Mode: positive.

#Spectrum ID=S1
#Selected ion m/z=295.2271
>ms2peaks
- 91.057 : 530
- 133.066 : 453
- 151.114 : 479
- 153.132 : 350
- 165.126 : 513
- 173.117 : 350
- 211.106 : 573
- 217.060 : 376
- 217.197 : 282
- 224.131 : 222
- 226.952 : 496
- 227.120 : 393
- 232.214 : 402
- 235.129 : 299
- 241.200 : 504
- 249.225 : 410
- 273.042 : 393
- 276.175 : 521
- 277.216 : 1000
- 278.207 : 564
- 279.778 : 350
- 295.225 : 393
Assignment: Likely formula C18H30O3 ([M+H]+, ion C18H31O3+). Some main peaks are unassigned, so the spectrum may be mixed. RT 387 s.

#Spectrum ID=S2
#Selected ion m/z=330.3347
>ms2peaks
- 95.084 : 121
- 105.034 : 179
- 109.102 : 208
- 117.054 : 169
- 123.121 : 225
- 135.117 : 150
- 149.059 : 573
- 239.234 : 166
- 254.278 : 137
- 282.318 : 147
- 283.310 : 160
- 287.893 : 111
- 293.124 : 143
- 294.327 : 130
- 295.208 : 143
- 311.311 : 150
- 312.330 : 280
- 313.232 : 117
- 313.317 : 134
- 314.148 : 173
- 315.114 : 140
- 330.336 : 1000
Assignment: Fragments with one fitting formula: 117.054 C5H9O3+. RT 388 s.

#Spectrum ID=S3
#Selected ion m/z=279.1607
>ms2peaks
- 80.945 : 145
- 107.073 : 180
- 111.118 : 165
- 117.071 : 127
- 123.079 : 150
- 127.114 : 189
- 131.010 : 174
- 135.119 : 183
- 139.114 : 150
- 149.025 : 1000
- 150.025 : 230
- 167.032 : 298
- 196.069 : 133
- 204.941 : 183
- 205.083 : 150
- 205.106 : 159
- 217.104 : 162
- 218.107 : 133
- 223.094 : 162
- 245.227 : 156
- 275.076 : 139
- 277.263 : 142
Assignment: Ion formula C16H23O4+; adduct and structure open. A better scan would help confirm this. Some main peaks are unassigned, so the spectrum may be mixed. RT 390 s.

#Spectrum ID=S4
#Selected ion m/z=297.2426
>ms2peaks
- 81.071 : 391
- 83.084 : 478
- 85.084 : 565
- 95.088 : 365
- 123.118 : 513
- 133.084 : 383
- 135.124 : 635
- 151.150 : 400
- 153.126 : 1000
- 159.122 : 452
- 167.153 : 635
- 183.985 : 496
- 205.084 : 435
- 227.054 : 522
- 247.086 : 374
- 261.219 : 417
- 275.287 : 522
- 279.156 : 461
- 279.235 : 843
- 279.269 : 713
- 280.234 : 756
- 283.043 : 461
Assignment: Ion formula C18H33O3+; adduct and structure open. Some main peaks are unassigned, so the spectrum may be mixed. RT 393 s.

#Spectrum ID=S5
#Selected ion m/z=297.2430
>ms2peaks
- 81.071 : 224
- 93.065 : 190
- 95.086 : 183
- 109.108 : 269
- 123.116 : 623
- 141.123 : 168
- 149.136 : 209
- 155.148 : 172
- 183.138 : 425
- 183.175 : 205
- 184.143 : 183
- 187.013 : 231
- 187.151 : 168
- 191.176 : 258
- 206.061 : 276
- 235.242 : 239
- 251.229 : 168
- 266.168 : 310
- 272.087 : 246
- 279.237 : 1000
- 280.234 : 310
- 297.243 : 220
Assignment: Ion formula C18H33O3+; adduct and structure open. Some main peaks are unassigned, so the spectrum may be mixed. RT 396 s.

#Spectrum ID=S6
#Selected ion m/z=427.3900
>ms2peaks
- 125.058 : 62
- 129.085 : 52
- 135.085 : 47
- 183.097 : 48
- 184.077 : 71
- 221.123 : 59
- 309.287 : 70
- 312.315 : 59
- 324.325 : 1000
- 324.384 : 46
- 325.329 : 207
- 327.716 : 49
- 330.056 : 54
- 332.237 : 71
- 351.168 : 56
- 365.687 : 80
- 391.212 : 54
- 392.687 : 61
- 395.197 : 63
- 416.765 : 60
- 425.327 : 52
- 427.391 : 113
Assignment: Likely formula C25H50N2O3 ([M+H]+, ion C25H51N2O3+). RT 397 s.
Peak formulas, by exact mass: 324.325 = C21H42NO+; 427.391 = C25H51N2O3+ (precursor)
Ranked candidates for C25H50N2O3 [M+H]+: carboxymethyl-dimethyl-[3-(octadecanoylamino)propyl]azanium, CCCCCCCCCCCCCCCCCC(=O)NCCC[N+](C)(C)CC(=O)[O-] 29%; CC(C)CCCCCCCCCCCCCCC(=O)NCCC[N+](C)(C)CC(=O)[O-] 6%; none of these 65%

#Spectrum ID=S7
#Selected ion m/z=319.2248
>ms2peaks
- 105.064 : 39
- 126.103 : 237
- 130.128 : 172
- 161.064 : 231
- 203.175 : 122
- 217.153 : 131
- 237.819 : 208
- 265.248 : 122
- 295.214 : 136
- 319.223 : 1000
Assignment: Ion formula C18H32NaO3+; adduct and structure open. Another ion of the same compound would help confirm this. RT 398 s.

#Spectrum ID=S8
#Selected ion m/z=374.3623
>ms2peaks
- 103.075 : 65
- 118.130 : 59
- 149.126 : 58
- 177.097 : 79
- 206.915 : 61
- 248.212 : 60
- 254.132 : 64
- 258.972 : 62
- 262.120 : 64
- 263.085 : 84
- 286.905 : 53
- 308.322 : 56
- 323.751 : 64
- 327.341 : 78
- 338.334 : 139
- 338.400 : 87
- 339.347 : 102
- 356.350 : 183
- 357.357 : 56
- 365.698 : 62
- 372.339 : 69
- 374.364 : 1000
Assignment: Ion formula probably C22H48NO3+. A better scan would help confirm this. RT 399 s.

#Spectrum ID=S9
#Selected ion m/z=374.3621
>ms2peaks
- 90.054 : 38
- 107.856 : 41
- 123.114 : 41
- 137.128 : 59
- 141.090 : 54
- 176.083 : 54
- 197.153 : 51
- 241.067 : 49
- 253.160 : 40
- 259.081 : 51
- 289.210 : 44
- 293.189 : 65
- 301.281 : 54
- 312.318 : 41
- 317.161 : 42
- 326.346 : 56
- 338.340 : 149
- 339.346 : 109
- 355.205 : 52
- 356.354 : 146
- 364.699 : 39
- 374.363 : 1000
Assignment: Ion formula probably C22H48NO3+. A better scan would help confirm this. RT 401 s.

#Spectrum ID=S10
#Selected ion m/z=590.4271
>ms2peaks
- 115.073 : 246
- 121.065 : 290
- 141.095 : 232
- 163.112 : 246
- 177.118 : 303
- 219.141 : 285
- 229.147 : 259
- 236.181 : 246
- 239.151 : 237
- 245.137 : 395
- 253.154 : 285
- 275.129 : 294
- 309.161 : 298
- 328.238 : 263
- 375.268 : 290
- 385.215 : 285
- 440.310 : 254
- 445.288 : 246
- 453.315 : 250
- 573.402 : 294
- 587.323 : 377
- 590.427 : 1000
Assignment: Ion formula probably C31H60NO9+. A better scan would help confirm this. RT 401 s.

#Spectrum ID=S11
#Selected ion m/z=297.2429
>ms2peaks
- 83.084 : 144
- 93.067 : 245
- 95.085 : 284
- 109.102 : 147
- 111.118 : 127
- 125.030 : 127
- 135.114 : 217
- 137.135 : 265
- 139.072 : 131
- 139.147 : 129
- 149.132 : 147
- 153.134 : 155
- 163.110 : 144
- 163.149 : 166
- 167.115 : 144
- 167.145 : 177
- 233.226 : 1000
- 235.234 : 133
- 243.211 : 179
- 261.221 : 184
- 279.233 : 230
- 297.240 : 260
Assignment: Ion formula C18H33O3+; adduct and structure open. RT 403 s.

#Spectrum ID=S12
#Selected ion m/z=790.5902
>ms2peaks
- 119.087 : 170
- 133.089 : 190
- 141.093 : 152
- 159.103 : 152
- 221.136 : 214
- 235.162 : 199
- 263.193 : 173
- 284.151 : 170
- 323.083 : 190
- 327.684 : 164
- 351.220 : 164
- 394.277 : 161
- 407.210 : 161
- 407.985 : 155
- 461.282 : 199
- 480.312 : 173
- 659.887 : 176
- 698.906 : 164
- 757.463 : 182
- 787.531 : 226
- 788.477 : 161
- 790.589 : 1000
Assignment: Ion formula probably C39H84NO14+. This spectrum alone may not be enough to confirm it. RT 404 s.

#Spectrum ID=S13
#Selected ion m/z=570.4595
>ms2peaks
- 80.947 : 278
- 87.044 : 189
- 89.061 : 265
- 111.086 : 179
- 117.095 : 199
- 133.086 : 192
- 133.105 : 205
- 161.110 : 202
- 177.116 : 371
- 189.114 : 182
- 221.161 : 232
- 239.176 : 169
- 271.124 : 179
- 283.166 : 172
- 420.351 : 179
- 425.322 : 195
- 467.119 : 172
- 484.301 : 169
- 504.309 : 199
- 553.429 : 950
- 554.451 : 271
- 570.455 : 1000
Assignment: Fragments with one fitting formula: 133.086 C6H13O3+, 87.044 C4H7O2+. Commonly read as 133.086 (polyethylene glycol unit), though other structures fit. RT 407 s.

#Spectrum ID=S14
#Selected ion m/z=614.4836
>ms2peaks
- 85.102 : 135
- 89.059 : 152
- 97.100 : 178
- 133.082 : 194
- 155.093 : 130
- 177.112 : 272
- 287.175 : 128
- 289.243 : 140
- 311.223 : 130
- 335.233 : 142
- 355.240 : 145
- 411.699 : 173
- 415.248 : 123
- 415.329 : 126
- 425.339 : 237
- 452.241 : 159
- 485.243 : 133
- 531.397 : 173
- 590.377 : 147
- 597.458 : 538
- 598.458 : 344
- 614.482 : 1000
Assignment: Ion formula probably C31H68NO10+. RT 409 s.

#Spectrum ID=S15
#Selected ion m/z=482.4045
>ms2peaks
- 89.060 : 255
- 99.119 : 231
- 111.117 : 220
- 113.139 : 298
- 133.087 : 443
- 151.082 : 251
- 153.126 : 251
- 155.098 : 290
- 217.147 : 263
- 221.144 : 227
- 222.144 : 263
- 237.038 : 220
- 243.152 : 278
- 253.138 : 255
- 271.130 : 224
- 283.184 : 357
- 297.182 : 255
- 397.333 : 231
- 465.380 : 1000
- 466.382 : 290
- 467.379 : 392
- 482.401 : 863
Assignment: Fragments with one fitting formula: 133.087 C6H13O3+, 111.117 C8H15+, 89.060 C4H9O2+. Commonly read as 133.087 (polyethylene glycol unit), 89.060 (polyethylene glycol unit), though other structures fit. RT 410 s.

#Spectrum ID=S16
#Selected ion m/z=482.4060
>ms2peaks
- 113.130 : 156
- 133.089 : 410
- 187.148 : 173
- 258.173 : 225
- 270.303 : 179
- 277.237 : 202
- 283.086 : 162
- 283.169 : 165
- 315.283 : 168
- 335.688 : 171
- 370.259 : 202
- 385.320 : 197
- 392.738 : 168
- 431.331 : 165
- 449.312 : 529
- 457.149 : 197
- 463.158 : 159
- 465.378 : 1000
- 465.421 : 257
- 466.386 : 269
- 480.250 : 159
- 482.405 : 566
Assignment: Ion formula probably C25H56NO7+. A better scan would help confirm this. Some main peaks are unassigned, so the spectrum may be mixed. RT 412 s.

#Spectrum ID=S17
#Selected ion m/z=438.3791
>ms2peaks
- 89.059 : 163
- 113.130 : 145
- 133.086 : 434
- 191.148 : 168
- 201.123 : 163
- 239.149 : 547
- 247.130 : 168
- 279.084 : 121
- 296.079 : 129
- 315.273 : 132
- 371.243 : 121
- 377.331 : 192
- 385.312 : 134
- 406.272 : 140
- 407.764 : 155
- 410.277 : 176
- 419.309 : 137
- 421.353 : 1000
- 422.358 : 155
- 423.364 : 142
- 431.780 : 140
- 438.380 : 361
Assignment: Ion formula probably C23H52NO6+. RT 414 s.

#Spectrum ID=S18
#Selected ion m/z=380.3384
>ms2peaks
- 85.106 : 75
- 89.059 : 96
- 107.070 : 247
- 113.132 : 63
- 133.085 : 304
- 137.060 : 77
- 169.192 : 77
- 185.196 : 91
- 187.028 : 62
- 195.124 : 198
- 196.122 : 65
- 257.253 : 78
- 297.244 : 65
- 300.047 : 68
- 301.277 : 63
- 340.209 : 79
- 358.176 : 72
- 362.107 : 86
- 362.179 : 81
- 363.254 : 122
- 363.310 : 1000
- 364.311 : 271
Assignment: [M+NH4]+ of C20H42O5; probably 3,6,9,12-Tetraoxatetracosan-1-ol, CCCCCCCCCCCCOCCOCCOCCOCCO or a near isomer. RT 416 s.
Peak formulas, by exact mass: 107.070 = C4H11O3+; 113.132 = C8H17+; 363.310 = C20H43O5+ loss of NH3
Ranked candidates for C20H42O5 [M+NH4]+: 3,6,9,12-Tetraoxatetracosan-1-ol, CCCCCCCCCCCCOCCOCCOCCOCCO 78%; none of these 22%

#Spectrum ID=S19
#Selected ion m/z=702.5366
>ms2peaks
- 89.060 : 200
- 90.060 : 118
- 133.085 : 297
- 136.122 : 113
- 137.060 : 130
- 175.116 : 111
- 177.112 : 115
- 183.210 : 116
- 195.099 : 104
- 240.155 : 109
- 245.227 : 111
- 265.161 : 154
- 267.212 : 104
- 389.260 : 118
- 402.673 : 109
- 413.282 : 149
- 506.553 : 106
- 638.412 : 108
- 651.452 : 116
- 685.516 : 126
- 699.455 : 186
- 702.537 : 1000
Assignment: Ion formula probably C35H76NO12+. This spectrum alone may not be enough to confirm it. RT 416 s.

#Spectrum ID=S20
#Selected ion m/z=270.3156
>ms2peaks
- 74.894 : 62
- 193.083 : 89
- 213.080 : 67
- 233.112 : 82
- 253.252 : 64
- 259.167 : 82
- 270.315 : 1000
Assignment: Ion formula probably C18H40N+. RT 416 s.

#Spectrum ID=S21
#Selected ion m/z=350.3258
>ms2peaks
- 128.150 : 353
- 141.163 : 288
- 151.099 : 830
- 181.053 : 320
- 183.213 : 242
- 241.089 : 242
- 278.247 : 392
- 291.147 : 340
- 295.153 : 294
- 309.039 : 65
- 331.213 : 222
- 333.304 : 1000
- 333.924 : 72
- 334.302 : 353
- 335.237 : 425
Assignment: Ion formula probably C19H44NO4+. A better scan would help confirm this. RT 418 s.

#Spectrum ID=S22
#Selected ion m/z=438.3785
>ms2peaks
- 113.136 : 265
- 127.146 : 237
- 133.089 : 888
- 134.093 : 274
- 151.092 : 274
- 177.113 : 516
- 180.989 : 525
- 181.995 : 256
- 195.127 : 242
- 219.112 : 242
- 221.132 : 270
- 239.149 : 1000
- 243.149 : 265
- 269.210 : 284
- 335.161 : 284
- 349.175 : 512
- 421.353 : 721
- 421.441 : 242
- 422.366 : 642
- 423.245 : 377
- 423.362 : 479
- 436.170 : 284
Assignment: Ion formula probably C23H52NO6+. A better scan would help confirm this. Some main peaks are unassigned, so the spectrum may be mixed. RT 419 s.

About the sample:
Species: Homo sapiens
MS platform: maXis
Material: skin swab
Extract: ethanol-water (1:1)
Clinical group: healthy
Method: C18 reverse phase, ESI positive, maXis
Project: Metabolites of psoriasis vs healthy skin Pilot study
